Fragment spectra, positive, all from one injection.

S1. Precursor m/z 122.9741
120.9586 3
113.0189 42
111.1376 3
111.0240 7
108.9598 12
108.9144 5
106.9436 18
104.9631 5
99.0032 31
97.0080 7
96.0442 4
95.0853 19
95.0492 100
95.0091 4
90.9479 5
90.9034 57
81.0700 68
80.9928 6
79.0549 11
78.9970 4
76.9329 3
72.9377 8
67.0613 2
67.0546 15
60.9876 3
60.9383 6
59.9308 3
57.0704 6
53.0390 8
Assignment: Unassigned. The spectrum may be mixed. Observed at 266 s. Collision energy 32.

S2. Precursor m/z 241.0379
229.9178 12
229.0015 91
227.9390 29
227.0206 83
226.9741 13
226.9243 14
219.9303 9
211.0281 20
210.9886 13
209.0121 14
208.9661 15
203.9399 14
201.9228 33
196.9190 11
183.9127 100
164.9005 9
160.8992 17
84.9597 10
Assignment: Reads as metal adduct ion. The spectrum may be mixed. Observed at 266 s. Collision energy 32.

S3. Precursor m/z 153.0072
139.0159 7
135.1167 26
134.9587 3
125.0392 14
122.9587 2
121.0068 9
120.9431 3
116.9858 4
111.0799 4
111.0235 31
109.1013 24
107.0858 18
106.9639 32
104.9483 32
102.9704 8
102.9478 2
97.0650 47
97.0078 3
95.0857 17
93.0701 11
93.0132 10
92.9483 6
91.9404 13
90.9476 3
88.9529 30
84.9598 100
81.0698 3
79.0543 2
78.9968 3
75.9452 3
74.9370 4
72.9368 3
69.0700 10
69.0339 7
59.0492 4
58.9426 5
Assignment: Not annotated. The spectrum may be mixed. Observed at 265 s. Collision energy 32.

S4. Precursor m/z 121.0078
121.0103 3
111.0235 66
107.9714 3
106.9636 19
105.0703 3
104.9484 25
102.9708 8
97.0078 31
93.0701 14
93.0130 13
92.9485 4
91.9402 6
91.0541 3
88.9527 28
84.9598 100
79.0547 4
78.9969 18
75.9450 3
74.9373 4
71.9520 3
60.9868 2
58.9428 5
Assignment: Reads as inorganic or metal-containing ion. This scan alone may not settle the call. The spectrum may be mixed. Observed at 266 s. Collision energy 32.

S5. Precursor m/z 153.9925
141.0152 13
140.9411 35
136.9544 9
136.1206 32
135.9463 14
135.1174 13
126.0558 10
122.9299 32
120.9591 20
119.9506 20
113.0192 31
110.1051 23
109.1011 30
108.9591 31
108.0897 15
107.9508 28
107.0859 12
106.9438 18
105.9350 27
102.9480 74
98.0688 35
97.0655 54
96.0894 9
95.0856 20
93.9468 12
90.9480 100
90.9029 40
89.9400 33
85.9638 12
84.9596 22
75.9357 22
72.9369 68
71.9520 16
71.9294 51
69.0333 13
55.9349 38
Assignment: Reads as inorganic or metal-containing ion. The spectrum may be mixed. Observed at 266 s. Collision energy 32.

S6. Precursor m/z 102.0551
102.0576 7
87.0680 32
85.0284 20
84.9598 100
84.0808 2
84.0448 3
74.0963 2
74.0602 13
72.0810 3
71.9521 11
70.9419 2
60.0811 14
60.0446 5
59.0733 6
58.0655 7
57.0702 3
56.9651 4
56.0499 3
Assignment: Likely formula C4H7NO2 ([M+H]+, ion C4H8NO2+). The spectrum may be mixed. Observed at 266 s. Collision energy 32.

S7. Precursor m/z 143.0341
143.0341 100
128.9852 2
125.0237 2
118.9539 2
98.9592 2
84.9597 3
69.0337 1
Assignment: Likely formula C6H6O4 ([M+H]+, ion C6H7O4+). The spectrum may be mixed. Observed at 266 s. Collision energy 32.

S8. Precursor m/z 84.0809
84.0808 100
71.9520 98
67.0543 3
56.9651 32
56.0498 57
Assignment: Ion formula C5H10N+; adduct and structure open. Possibly formed in the source. The spectrum may be mixed. Observed at 265 s. Collision energy 32.

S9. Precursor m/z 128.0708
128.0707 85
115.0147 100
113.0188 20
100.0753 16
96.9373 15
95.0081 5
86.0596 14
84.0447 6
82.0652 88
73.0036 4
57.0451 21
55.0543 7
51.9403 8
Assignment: Ion formula C6H10NO2+; adduct and structure open. The spectrum may be mixed. Observed at 266 s. Collision energy 32.

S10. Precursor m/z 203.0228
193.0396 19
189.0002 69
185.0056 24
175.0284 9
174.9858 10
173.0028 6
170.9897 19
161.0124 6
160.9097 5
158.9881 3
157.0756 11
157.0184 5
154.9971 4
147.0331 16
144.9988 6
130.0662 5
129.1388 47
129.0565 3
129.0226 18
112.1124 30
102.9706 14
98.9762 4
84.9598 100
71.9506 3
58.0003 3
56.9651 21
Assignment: Probably not a sample metabolite as such: calcium adduct ion, CaC6H11O5+. This scan alone may not settle the call. The spectrum may be mixed. Observed at 267 s. Collision energy 32.

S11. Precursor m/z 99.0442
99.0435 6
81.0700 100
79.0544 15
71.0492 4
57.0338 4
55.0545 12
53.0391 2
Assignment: Best ion formula, uncertain: C5H7O2+. This scan alone may not settle the call. Much of the strong signal is not assigned to this ion. The spectrum may be mixed. Observed at 266 s. Collision energy 32.

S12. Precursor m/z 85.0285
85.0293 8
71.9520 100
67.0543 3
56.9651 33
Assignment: Best ion formula, uncertain: C4H5O2+. This ion alone may not settle the call. The spectrum may be mixed. Observed at 267 s. Collision energy 32.

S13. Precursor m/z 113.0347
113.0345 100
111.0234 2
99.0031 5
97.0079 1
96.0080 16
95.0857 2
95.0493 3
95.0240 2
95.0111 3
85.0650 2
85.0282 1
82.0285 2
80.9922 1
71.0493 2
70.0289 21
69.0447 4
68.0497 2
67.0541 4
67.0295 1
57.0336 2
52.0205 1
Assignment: [M+H]+ of C4H4N2O2; best candidate, uncertain: Uracil, O=c1cc[nH]c(=O)[nH]1. The spectrum may be mixed. Observed at 266 s. Collision energy 32.
Chance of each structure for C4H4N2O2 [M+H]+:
  Uracil, O=c1cc[nH]c(=O)[nH]1: 0.67
  not listed: 0.33
Fragment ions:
  113.0345 precursor
  96.0080 C4H2NO2+ loss of NH3
  95.0240 C4H3N2O+ loss of H2O
  70.0289 C3H4NO+ loss of HNCO
  69.0447 C3H5N2+ loss of CO2
  67.0295 C3H3N2+ loss of CH2O2
  57.0336 C3H5O+ loss of CN2O

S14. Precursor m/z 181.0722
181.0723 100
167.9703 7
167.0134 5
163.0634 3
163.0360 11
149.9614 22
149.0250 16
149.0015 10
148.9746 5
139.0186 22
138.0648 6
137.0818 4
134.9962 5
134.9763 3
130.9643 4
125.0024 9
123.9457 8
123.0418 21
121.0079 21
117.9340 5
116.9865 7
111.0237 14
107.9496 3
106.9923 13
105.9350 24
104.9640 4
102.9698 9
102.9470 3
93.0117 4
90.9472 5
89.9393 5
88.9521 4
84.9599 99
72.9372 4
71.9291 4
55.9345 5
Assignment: Likely formula C7H8N4O2 ([M+H]+, ion C7H9N4O2+). Much of the strong signal is not assigned to this ion. The spectrum may be mixed. Observed at 267 s. Collision energy 32.

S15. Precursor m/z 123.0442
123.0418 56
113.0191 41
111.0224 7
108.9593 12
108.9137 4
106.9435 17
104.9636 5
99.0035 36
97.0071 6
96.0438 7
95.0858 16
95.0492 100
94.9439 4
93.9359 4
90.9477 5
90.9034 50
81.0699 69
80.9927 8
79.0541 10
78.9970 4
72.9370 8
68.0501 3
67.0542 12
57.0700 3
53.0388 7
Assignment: Precursor loses CO to 95.0492. Low-mass fragments fit 95.0492 C6H7O+, 79.0541 C6H7+, 67.0542 C5H7+, 53.0388 C4H5+. The spectrum may be mixed. Observed at 265 s. Collision energy 32.

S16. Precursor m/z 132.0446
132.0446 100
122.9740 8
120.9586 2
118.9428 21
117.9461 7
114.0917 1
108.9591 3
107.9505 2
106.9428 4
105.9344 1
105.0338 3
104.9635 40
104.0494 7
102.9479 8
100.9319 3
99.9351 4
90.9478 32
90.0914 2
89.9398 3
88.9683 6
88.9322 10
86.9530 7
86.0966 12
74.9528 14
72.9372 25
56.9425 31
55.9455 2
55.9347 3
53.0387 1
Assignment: Best ion formula, uncertain: C8H6NO+. Possibly formed in the source. Much of the strong signal is not assigned to this ion. The spectrum may be mixed. Observed at 266 s. Collision energy 32.

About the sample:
Organism: Homo sapiens
Acquired on: Thermo Q Exactive HF-X Orbitrap
Sample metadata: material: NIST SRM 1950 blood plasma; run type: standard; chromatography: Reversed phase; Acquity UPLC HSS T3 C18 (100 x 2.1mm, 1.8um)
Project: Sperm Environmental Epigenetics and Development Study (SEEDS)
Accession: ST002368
